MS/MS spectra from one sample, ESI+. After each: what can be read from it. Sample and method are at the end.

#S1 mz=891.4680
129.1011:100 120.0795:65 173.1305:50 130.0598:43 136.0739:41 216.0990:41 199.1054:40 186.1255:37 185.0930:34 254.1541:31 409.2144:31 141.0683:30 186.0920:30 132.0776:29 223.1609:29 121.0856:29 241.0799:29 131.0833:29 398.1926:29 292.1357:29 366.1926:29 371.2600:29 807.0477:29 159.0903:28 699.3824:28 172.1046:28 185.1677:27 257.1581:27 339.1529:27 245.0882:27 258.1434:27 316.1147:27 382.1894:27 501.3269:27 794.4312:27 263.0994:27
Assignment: Fragments with one fitting formula: 159.0903 C10H11N2+, 120.0795 C8H10N+. tR 7.8 min.

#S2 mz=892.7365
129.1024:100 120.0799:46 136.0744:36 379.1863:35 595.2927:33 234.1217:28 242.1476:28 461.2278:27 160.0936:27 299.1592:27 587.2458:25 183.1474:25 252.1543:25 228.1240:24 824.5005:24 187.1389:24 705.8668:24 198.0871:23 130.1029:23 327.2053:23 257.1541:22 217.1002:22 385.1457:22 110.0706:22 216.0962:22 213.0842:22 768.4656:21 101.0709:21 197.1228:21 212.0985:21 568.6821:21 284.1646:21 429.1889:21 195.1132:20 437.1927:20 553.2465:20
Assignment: Best ion formula, uncertain: C57H98NO6+. Some main peaks are unassigned, so the spectrum may be mixed. tR 7.9 min.

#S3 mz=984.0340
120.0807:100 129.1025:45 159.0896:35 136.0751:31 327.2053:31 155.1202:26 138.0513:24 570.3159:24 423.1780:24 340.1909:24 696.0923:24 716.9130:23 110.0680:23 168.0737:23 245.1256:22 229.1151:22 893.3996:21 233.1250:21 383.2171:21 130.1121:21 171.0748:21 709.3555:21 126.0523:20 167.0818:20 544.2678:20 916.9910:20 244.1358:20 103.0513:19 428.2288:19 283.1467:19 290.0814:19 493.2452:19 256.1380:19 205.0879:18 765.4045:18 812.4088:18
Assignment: Fragments with one fitting formula: 120.0807 C8H10N+. tR 7.8 min.

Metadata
Organism or sample type: Mus musculus
Mass spectrometer: maXis
Preparation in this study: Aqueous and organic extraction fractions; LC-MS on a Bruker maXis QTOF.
Extract: aqueous
Project: Mouse dataset
Tags: Mouse
Repository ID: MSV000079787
